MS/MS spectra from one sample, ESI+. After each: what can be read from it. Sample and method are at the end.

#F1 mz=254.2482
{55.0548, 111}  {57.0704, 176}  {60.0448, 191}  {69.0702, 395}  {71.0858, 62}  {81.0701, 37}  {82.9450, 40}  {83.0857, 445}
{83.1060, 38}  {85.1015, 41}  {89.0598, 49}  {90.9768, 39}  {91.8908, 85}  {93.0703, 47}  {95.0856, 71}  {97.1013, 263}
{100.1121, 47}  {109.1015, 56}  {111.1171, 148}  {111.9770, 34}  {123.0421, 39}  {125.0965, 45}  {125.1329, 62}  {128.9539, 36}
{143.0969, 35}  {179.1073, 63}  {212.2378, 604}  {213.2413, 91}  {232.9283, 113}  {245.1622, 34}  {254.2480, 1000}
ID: Likely formula C16H31NO ([M+H]+, ion C16H32NO+). Confidence 0.79. RT = 5.2 min.
Peaks: 55.0548: C4H7+ (C12H25NO lost) | 57.0704: C4H9+ (C12H23NO lost) | 60.0448: C2H6NO+ (C14H26 lost) | 69.0702: C5H9+ (C11H23NO lost) | 71.0858: C5H11+ (C11H21NO lost) | 81.0701: C6H9+ (C10H23NO lost) | 83.0857: C6H11+ (C10H21NO lost) | 85.1015: C6H13+ (C10H19NO lost) | 93.0703: C7H9+ (C9H23NO lost) | 95.0856: C7H11+ (C9H21NO lost) | 97.1013: C7H13+ (C9H19NO lost) | 100.1121: C6H14N+ (C10H18O lost) | 109.1015: C8H13+ (C8H19NO lost) | 111.1171: C8H15+ (C8H17NO lost) | 125.0965: C8H13O+ (C8H19N lost) | 125.1329: C9H17+ (C7H15NO lost) | 212.2378: C14H30N+ (C2H2O lost) | 254.2480: C16H32NO+ (precursor)

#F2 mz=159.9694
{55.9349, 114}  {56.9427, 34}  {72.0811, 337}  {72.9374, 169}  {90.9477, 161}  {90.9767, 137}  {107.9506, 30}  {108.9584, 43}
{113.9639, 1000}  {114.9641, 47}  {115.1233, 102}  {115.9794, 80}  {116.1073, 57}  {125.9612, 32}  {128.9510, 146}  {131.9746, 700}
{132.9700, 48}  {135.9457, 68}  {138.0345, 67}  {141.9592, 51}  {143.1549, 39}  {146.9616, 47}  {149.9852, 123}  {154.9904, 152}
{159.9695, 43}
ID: Likely inorganic or metal-containing ion. Confidence 0.80. RT = 5.1 min

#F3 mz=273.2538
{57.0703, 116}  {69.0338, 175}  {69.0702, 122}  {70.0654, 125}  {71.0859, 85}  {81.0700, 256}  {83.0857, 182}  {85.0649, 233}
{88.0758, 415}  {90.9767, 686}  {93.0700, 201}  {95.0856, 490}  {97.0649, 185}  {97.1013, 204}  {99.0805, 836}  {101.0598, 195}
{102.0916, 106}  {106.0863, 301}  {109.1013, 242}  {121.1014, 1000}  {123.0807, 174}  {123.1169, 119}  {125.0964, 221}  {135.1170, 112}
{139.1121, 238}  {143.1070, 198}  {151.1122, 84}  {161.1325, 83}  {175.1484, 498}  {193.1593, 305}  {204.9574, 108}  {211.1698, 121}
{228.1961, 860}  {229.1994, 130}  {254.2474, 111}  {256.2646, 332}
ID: Ranked ion formulas (unconfirmed): C15H33N2O2+, score 0.18. Neutral losses: C2H7N to 228.1961. By mass alone: 143.1070 C8H15O2+, 123.1169 C9H15+, 109.1013 C8H13+, 106.0863 C4H12NO2+, 102.0916 C5H12NO+, 101.0598 C5H9O2+, 99.0805 C6H11O+, 97.1013 C7H13+, 95.0856 C7H11+, 88.0758 C4H10NO+, 85.0649 C5H9O+, 83.0857 C6H11+, 81.0700 C6H9+, 71.0859 C5H11+, 70.0654 C4H8N+, 69.0702 C5H9+, 69.0338 C4H5O+, 57.0703 C4H9+. RT = 5.2 min

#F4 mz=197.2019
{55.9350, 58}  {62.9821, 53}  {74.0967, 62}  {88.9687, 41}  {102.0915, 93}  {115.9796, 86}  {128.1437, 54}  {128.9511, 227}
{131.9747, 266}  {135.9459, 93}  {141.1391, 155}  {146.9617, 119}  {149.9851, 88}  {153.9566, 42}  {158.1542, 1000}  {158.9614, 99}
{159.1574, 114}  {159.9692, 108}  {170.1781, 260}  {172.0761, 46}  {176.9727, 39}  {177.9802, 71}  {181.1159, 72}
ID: Ion formula probably C12H25N2+. Some main peaks are unassigned, so the spectrum may be mixed. RT = 5.2 min

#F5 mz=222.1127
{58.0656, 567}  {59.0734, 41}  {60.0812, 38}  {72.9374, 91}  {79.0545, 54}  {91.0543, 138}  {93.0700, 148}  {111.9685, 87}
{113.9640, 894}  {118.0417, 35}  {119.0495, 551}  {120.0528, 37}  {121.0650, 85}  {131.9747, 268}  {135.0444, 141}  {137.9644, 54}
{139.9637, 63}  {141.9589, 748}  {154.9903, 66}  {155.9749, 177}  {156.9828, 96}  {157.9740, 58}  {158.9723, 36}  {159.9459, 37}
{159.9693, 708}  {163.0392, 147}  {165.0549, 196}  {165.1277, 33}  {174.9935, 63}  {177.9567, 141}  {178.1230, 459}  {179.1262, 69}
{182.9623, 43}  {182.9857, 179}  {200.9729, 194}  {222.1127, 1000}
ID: Ion formula probably C12H16NO3+. RT = 5.1 min

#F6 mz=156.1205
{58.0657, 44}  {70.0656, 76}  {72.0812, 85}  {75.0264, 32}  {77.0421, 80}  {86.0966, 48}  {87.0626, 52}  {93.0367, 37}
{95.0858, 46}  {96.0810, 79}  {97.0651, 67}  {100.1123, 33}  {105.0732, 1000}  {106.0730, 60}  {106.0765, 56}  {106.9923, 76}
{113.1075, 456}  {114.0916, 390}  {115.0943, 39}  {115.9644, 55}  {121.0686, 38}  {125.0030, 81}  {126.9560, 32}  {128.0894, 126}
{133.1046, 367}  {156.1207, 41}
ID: Neutral losses: C2H4 to 128.0894. RT = 5.1 min

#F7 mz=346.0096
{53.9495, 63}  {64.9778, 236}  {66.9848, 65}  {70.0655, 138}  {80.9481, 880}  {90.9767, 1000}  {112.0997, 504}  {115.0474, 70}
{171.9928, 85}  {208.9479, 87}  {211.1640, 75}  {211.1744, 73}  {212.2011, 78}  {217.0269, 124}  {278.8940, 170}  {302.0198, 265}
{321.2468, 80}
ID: Neutral losses: CO2 to 302.0198. By mass alone: 70.0655 C4H8N+. RT = 5.2 min

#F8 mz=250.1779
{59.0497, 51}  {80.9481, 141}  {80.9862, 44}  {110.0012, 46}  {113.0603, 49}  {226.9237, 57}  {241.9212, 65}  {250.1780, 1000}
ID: Ion formula C13H25NNaO2+; adduct and structure open. Another ion of the same compound would help confirm this. RT = 5.1 min

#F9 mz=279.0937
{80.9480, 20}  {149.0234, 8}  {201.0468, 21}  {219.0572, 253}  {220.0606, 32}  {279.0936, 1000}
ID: Ion formula probably C18H16OP+. RT = 5.2 min

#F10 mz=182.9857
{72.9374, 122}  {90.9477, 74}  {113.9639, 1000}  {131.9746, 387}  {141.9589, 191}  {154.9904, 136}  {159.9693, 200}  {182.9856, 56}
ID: Likely inorganic or metal-containing ion. Confidence 0.80. RT = 5.1 min

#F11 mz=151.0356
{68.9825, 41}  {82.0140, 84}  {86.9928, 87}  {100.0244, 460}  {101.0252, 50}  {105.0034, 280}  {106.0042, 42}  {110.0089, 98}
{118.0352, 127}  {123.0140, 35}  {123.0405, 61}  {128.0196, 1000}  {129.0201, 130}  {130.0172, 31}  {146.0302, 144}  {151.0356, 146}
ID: Reads as magnesium adduct ion (MgC5H7N2O2+). Confidence 0.79. RT = 5.1 min

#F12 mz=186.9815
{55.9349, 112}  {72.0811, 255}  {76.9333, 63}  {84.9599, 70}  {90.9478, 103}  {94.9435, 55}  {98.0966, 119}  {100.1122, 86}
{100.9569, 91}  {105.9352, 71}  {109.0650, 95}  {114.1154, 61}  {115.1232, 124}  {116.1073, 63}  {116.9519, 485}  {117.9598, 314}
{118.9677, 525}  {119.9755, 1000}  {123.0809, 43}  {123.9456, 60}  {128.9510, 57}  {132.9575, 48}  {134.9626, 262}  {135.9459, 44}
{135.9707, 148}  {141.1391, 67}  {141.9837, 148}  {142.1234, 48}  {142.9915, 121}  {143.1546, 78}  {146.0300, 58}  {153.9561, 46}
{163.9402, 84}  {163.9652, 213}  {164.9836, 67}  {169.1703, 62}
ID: Likely inorganic or metal-containing ion. Confidence 0.80. RT = 5.1 min

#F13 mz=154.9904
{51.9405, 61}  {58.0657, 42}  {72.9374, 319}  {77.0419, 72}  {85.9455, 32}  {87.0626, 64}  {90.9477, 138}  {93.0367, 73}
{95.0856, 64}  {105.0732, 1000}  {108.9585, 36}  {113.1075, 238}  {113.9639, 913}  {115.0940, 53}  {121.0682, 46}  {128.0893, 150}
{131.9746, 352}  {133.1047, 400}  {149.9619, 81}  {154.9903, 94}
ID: Reads as iron adduct ion (FeC4H7N2O+). Confidence 0.95. RT = 5.2 min

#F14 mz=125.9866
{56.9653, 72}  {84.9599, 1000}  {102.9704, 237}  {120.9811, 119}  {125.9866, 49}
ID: Reads as calcium adduct ion (CaC3H4NO2+). Confidence 0.65. RT = 5.1 min

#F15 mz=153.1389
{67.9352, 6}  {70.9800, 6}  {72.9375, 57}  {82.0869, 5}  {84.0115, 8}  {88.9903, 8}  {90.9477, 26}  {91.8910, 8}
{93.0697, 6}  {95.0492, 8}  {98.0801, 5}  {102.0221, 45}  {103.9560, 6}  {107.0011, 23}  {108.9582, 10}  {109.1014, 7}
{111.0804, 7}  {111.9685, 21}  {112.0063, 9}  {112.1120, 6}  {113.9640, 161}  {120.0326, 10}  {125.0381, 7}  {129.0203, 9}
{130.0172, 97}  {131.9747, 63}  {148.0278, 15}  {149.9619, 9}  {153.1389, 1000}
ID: Ion formula probably C9H17N2+. Another ion of the same compound would help confirm this. RT = 5.1 min

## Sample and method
Acquired on: Q Exactive
Run type: blank
Dataset: Nicotine Feeding Response Metabolomics
